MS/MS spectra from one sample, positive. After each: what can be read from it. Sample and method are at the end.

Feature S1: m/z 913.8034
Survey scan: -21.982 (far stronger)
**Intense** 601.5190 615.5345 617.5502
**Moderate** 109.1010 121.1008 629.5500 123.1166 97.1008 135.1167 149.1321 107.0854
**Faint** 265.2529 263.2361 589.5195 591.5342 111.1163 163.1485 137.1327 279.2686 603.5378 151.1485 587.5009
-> Best ion formula, uncertain: C58H106NO6+. Elutes at 1268 s. Energy setting: 30.

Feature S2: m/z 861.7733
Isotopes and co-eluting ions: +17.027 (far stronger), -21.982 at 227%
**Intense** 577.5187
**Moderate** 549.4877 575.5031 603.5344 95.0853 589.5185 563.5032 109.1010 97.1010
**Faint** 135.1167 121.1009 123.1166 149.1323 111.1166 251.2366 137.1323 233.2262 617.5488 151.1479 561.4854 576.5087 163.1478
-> Best ion formula, uncertain: C54H102NO6+. Elutes at 1268 s. Energy setting: 30.

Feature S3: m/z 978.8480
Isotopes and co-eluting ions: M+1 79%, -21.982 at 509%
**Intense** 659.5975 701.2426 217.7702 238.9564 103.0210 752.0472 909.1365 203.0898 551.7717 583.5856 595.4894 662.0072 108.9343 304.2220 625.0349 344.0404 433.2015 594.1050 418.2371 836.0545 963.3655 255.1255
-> Best ion formula, uncertain: C63H112NO6+. Much of the strong signal is not assigned to this ion. Elutes at 1268 s. Energy setting: 30.

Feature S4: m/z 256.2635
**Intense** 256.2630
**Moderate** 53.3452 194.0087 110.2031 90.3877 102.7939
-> Best ion formula, uncertain: C16H34NO+. Possibly formed in the source. Elutes at 1268 s. Energy setting: 30.

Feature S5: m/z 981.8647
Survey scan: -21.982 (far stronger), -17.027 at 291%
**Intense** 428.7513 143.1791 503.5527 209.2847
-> Best ion formula, uncertain: C63H114NO6+. The selected precursor is its M+1 isotope peak. Confidence 0.72. Elutes at 1268 s. Energy setting: 30.

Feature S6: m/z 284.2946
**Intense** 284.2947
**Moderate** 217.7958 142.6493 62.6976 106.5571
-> Best ion formula, uncertain: C18H38NO+. A better scan would help confirm this. Elutes at 1269 s. Energy setting: 30.

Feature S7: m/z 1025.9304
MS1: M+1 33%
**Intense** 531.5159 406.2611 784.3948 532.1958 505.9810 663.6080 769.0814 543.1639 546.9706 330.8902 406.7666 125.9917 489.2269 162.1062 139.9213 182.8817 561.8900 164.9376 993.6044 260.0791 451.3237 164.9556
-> Best ion formula, uncertain: C66H122NO6+. The selected precursor is its M+1 isotope peak. Elutes at 1269 s. Energy setting: 30.

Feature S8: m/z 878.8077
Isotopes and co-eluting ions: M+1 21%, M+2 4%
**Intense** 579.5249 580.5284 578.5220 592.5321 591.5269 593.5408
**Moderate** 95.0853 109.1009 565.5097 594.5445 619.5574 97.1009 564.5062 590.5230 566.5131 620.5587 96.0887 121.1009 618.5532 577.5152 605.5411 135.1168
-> Ion formula C55H106NO6+; adduct and structure open. The selected precursor is its M+2 isotope peak. Elutes at 1269 s. Energy setting: 30.

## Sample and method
MS platform: Thermo Orbitrap ID-X Tribrid
Method: positive mode lipidomics, C18
Run type: pooled QC
Run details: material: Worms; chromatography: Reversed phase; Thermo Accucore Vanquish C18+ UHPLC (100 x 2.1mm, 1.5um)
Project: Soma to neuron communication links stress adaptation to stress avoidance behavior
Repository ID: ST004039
